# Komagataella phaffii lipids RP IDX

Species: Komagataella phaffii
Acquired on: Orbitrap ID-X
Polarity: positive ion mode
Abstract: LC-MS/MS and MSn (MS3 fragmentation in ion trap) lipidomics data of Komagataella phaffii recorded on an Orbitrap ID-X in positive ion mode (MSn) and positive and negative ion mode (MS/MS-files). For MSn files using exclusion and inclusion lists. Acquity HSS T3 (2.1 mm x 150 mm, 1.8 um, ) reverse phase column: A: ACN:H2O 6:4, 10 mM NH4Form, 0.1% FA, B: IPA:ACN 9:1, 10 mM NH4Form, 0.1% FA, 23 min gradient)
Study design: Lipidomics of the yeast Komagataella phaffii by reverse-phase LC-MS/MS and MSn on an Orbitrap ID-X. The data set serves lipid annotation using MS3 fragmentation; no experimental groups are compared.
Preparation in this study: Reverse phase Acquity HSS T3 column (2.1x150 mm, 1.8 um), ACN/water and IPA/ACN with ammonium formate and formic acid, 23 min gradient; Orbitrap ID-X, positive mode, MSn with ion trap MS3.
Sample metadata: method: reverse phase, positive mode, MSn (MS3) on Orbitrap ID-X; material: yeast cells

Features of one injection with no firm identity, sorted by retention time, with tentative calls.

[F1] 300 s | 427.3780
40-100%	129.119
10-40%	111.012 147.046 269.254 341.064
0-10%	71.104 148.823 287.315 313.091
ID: Ion formula C26H51O4+; adduct and structure open. This scan alone may not settle the call.

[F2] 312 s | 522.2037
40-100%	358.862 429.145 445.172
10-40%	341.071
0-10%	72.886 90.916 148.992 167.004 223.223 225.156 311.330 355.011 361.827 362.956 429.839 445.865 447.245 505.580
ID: Reads as siloxane background ion. This scan alone may not settle the call.

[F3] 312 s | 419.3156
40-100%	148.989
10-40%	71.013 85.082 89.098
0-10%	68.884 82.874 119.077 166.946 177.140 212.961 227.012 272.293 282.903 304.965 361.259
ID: Best ion formula, uncertain: C26H43O4+. Another ion of the same compound would help confirm this. Much of the strong signal is not assigned to this ion.

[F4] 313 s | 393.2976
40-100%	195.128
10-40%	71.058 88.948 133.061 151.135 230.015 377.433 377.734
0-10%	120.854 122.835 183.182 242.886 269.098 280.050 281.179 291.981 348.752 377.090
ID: Best ion formula, uncertain: C22H42NaO4+. Another ion of the same compound would help confirm this. Much of the strong signal is not assigned to this ion.

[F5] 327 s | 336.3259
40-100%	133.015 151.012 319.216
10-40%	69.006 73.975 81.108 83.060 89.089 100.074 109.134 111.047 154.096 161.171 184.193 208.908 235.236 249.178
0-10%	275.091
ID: Small ions: 83.060 C4H7N2+.

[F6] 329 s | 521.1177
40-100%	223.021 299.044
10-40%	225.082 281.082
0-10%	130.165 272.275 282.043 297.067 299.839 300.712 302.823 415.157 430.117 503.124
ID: Reads as siloxane background ion. This scan alone may not settle the call.

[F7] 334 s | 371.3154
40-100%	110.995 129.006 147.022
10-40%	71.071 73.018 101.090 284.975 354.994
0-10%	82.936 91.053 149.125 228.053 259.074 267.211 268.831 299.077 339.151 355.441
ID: Ion formula C22H43O4+; adduct and structure open. This scan alone may not settle the call. Much of the strong signal is not assigned to this ion.

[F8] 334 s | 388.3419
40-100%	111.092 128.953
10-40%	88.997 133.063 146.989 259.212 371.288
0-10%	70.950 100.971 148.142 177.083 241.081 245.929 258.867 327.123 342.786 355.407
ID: Ion formula C22H46NO4+; adduct and structure open. Another ion of the same compound would help confirm this. Much of the strong signal is not assigned to this ion.

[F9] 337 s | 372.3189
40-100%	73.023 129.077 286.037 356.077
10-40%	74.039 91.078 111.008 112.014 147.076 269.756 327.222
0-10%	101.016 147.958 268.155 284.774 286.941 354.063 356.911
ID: Ion formula C22H43O4+; adduct and structure open. The selected precursor is its M+1 isotope peak.

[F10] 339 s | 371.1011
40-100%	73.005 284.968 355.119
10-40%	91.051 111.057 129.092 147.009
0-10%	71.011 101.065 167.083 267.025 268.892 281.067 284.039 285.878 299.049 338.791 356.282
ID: Reads as siloxane background ion. This scan alone may not settle the call.

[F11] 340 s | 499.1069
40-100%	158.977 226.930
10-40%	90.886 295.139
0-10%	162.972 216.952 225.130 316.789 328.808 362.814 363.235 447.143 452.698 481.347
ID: Reads as inorganic or metal-containing ion.

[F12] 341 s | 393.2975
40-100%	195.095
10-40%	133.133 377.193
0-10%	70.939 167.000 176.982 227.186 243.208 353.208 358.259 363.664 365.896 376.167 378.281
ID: Ion formula C22H42NaO4+; adduct and structure open. Another ion of the same compound would help confirm this. Much of the strong signal is not assigned to this ion.

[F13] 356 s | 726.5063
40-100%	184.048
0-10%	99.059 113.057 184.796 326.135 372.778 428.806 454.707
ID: Best ion formula, uncertain: C40H73NO8P+. This scan alone may not settle the call.

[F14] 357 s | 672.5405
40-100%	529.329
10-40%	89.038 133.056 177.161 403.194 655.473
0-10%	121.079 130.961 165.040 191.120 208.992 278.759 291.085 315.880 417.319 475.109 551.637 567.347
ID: Small ions: 165.040 C6H5N4O2+, 89.038 C7H5+.

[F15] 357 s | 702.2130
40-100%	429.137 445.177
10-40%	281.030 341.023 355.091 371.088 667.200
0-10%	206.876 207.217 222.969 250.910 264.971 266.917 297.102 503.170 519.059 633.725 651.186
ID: Reads as siloxane background ion. This scan alone may not settle the call.

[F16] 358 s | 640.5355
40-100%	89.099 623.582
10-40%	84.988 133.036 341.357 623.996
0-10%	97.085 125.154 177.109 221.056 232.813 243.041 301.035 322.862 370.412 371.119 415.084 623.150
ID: Best ion formula, uncertain: C34H74NO9+. This scan alone may not settle the call. Much of the strong signal is not assigned to this ion.

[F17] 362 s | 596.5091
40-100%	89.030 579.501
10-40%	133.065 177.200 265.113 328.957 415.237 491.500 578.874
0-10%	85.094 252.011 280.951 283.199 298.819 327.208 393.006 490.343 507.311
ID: Best ion formula, uncertain: C32H70NO8+. This scan alone may not settle the call. Much of the strong signal is not assigned to this ion.

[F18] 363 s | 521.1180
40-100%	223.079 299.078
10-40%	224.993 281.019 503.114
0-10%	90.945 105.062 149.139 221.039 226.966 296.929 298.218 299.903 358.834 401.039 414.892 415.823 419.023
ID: Reads as siloxane background ion. This scan alone may not settle the call.

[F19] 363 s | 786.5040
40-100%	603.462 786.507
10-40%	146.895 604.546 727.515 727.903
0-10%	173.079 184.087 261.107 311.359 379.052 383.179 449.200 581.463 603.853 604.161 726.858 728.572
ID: Best ion formula, uncertain: C43H74NNaO8P+.

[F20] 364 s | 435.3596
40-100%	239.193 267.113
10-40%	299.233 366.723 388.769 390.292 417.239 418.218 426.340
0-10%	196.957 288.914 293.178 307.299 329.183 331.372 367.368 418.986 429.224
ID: Best ion formula, uncertain: C24H52O4P+. Much of the strong signal is not assigned to this ion.

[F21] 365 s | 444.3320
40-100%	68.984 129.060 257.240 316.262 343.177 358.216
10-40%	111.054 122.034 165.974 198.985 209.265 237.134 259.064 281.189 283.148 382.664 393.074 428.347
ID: Best ion formula, uncertain: C24H46NO6+. Much of the strong signal is not assigned to this ion.

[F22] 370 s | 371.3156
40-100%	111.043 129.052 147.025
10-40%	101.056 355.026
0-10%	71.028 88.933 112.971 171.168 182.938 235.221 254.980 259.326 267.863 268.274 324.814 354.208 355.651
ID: Ion formula C22H43O4+; adduct and structure open. Much of the strong signal is not assigned to this ion.

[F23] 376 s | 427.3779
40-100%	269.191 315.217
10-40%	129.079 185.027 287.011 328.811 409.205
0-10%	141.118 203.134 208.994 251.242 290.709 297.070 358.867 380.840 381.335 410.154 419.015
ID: Ion formula C26H51O4+; adduct and structure open. This scan alone may not settle the call. Much of the strong signal is not assigned to this ion.

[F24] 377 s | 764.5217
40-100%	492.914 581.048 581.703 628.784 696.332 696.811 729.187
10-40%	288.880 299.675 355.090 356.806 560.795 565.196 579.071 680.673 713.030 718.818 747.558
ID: Ion formula C43H75NO8P+; adduct and structure open. This scan alone may not settle the call. Much of the strong signal is not assigned to this ion.

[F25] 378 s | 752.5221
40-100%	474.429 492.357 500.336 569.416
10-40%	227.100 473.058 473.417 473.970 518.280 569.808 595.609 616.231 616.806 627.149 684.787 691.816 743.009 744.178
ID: Best ion formula, uncertain: C42H75NO8P+.
